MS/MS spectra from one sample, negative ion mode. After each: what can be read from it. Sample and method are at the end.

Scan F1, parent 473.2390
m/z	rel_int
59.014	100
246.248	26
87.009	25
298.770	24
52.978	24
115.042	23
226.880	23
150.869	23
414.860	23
Best ion formula, uncertain: C23H37O10-. Another ion of the same compound would help confirm this. The spectrum may be mixed. Retention time: 8.3 min. CE 30.

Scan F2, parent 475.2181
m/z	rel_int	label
59.014	100	C2H3O2-
87.009	44	C3H3O3-
97.066	42	C6H9O-
117.076	38
142.980	34
Best ion formula, uncertain: C22H35O11-. A better scan would help confirm this. Estimated probability 0.88. The spectrum may be mixed. Retention time: 8.3 min. CE 30.

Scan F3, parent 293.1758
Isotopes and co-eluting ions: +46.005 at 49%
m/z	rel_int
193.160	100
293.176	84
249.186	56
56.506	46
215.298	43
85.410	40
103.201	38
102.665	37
Composition C17H25O4-; not identified further. A better scan would help confirm this. Retention time: 8.3 min. CE 30.

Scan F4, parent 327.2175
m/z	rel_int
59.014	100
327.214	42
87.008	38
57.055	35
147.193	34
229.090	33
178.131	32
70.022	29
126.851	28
Best ion formula, uncertain: C18H31O5-. A better scan would help confirm this. The spectrum may be mixed. Retention time: 8.3 min. CE 30.

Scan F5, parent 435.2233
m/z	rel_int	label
59.014	100	C2H3O2-
57.035	87	C3H5O-
61.988	49
85.866	48
118.078	45	C9H10-•
55.973	42
Best ion formula, uncertain: C20H35O10-. A better scan would help confirm this. Estimated probability 0.83. The spectrum may be mixed. Retention time: 8.3 min. CE 30.

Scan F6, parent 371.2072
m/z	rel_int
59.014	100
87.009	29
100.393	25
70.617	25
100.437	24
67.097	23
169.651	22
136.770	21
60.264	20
Composition C19H31O7-; not identified further. Much of the strong signal is not assigned to this ion. The spectrum may be mixed. Retention time: 8.3 min. CE 30.

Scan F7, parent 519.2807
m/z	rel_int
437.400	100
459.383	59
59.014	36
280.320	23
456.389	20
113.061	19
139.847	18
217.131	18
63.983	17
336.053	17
Best ion formula, uncertain: C25H43O11-. Another ion of the same compound would help confirm this. Much of the strong signal is not assigned to this ion. The spectrum may be mixed. Retention time: 8.3 min. CE 30.

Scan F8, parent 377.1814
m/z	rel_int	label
59.014	100	C2H3O2-
209.849	42
57.035	37	C3H5O-
52.119	36
65.589	34
Composition C17H29O9-; not identified further. Estimated probability 0.90. The spectrum may be mixed. Retention time: 8.3 min. CE 30.

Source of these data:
Source: Caenorhabditis elegans
Mass spectrometer: Thermo Orbitrap ID-X Tribrid
Preparation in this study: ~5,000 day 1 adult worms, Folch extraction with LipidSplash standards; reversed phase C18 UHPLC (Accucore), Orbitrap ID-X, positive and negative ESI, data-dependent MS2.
Time: day 1 adult
Genotype: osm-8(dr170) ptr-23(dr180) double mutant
Method: negative mode lipidomics, C18
Medium: NGM plates with OP50, 51 mM NaCl
Material: whole worms (day 1 adults)
Study: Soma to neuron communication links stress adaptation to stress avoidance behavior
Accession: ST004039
